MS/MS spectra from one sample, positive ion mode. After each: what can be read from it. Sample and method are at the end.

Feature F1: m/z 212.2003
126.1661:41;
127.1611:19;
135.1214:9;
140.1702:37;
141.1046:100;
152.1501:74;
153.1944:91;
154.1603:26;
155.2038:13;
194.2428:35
Ion formula probably C13H26NO+. A better scan would help confirm this. Much of the strong signal is not assigned to this ion. It comes off at 29.8 min.

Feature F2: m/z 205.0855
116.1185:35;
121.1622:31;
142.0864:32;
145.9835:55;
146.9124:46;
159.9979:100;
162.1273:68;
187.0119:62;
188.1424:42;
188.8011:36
Ion formula probably C12H13O3+. A better scan would help confirm this. It comes off at 26.9 min.

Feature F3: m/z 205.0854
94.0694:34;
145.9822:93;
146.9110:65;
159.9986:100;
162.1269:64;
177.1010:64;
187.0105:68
Ion formula probably C12H13O3+. A better scan would help confirm this. It comes off at 29.3 min.

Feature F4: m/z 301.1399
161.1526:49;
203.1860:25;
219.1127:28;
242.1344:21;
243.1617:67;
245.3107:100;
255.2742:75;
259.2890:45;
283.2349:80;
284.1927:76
Ion formula C16H22NaO4+; adduct and structure open. This ion alone may not settle the call. Much of the strong signal is not assigned to this ion. It comes off at 27.2 min.

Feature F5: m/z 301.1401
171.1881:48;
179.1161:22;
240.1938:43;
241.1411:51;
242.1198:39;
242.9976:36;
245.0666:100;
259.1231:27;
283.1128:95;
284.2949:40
Ion formula probably C16H22NaO4+. A better scan would help confirm this. It comes off at 27.7 min.

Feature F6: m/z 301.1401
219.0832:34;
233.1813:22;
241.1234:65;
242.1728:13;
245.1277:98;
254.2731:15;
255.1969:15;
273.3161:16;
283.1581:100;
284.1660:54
Ion formula probably C16H22NaO4+. A better scan would help confirm this. Much of the strong signal is not assigned to this ion. It comes off at 29.7 min.

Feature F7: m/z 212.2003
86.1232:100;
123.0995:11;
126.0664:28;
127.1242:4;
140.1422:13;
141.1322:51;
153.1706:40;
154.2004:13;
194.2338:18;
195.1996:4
Ion formula probably C13H26NO+. A better scan would help confirm this. Much of the strong signal is not assigned to this ion. It comes off at 26.8 min.

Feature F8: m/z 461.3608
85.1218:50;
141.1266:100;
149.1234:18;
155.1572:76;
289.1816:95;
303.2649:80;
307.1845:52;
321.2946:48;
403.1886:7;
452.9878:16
Ion formula probably C29H49O4+. Much of the strong signal is not assigned to this ion. It comes off at 28.2 min.

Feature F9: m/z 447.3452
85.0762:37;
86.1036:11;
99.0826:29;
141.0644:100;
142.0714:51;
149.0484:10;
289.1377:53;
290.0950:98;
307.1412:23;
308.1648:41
Ion formula probably C28H47O4+. A better scan would help confirm this. Much of the strong signal is not assigned to this ion. It comes off at 29.0 min.

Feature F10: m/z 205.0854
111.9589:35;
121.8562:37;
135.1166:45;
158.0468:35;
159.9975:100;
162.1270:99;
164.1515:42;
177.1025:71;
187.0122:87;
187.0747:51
Ion formula C12H13O3+; adduct and structure open. A better scan would help confirm this. It comes off at 27.9 min.

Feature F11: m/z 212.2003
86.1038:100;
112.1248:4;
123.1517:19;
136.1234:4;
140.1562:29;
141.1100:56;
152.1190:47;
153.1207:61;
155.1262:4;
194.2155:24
Ion formula probably C13H26NO+. A better scan would help confirm this. Much of the strong signal is not assigned to this ion. It comes off at 29.4 min.

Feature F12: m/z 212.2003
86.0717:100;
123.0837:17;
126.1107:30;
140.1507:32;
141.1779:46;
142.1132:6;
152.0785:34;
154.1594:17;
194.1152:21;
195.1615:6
Ion formula probably C13H26NO+. Much of the strong signal is not assigned to this ion. It comes off at 28.1 min.

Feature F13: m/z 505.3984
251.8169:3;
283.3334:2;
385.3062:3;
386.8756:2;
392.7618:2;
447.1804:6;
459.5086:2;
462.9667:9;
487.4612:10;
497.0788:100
Ion formula probably C30H53N2O4+. A better scan would help confirm this. Much of the strong signal is not assigned to this ion. It comes off at 28.1 min.

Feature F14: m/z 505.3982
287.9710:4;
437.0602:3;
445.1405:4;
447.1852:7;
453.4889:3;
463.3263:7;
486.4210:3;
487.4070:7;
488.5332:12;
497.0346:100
Ion formula probably C30H53N2O4+. A better scan would help confirm this. Much of the strong signal is not assigned to this ion. It comes off at 28.9 min.

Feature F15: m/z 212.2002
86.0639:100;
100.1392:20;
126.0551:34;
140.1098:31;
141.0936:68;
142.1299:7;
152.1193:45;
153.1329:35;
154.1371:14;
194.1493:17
Ion formula probably C13H26NO+. Much of the strong signal is not assigned to this ion. It comes off at 27.3 min.

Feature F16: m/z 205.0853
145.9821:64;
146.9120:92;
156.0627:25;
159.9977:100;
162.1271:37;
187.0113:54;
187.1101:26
Ion formula probably C12H13O3+. A better scan would help confirm this. It comes off at 29.7 min.

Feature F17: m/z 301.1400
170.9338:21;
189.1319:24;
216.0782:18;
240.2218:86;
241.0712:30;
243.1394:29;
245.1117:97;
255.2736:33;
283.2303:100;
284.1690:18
Ion formula probably C16H22NaO4+. A better scan would help confirm this. Much of the strong signal is not assigned to this ion. It comes off at 28.7 min.

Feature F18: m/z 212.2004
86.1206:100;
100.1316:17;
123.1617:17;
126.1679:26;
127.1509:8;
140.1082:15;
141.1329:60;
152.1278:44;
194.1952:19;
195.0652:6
Ion formula probably C13H26NO+. A better scan would help confirm this. Much of the strong signal is not assigned to this ion. It comes off at 26.5 min.

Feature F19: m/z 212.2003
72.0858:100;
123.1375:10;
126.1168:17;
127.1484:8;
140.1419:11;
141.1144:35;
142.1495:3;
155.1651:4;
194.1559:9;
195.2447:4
Ion formula probably C13H26NO+. A better scan would help confirm this. Much of the strong signal is not assigned to this ion. It comes off at 29.1 min.

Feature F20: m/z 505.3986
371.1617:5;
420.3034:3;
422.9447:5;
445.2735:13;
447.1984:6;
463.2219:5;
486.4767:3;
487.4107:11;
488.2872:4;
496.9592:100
Ion formula probably C30H53N2O4+. A better scan would help confirm this. Much of the strong signal is not assigned to this ion. It comes off at 30.0 min.

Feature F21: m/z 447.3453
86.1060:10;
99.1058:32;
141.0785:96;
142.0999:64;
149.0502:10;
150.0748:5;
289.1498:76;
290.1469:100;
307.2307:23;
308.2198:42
Ion formula probably C28H47O4+. A better scan would help confirm this. Much of the strong signal is not assigned to this ion. It comes off at 29.3 min.

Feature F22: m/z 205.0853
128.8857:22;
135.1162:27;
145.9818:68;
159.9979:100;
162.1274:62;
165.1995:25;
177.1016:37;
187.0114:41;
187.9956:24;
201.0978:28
Ion formula C12H13O3+; adduct and structure open. A better scan would help confirm this. It comes off at 29.0 min.

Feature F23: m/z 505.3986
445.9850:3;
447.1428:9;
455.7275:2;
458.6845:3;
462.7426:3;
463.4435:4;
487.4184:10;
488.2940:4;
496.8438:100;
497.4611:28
Ion formula probably C30H53N2O4+. A better scan would help confirm this. Much of the strong signal is not assigned to this ion. It comes off at 27.6 min.

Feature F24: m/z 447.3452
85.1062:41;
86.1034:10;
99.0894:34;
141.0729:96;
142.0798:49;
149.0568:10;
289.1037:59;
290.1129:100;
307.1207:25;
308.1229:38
Ion formula probably C28H47O4+. A better scan would help confirm this. Much of the strong signal is not assigned to this ion. It comes off at 29.8 min.

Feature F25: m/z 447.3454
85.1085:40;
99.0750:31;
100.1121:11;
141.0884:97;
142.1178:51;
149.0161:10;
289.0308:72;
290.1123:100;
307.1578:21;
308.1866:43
Ion formula probably C28H47O4+. A better scan would help confirm this. Much of the strong signal is not assigned to this ion. It comes off at 28.0 min.

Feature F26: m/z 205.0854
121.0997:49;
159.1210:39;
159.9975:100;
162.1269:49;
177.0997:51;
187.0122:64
Ion formula C12H13O3+; adduct and structure open. A better scan would help confirm this. It comes off at 28.6 min.

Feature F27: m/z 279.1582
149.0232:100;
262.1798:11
Likely formula C16H22O4 ([M+H]+, ion C16H23O4+). Estimated probability 0.98. It comes off at 29.7 min.
Fragment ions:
  149.0232 C8H5O3+ (loss of C8H18O)
Chance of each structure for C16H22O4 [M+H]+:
  0.30 Dibutyl phthalate, CCCCOC(=O)c1ccccc1C(=O)OCCCC
  0.11 Diisobutyl phthalate, CC(C)COC(=O)c1ccccc1C(=O)OCC(C)C
  0.07 MEHP, CCCCC(CC)COC(=O)c1ccccc1C(=O)O
  0.05 Octyl hydrogen phthalate, CCCCCCCCOC(=O)c1ccccc1C(=O)O
  0.47 not listed

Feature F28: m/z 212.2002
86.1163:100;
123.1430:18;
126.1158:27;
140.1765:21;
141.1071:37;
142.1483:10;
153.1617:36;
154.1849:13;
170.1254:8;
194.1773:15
Ion formula probably C13H26NO+. A better scan would help confirm this. Much of the strong signal is not assigned to this ion. It comes off at 28.5 min.

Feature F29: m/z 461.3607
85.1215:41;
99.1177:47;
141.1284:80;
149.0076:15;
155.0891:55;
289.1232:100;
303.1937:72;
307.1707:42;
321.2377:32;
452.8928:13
No confident formula. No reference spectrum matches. It comes off at 27.2 min.

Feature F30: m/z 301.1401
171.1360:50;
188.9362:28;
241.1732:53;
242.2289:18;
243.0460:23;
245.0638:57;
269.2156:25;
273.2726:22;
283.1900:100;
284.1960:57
Ion formula probably C16H22NaO4+. A better scan would help confirm this. It comes off at 28.0 min.

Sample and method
Acquired on: LTQ Velos ETD
Study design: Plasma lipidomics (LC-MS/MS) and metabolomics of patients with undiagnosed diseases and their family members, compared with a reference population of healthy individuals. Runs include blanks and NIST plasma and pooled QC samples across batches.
Method: LC-MS/MS lipidomics, positive mode
Run type: blank
Data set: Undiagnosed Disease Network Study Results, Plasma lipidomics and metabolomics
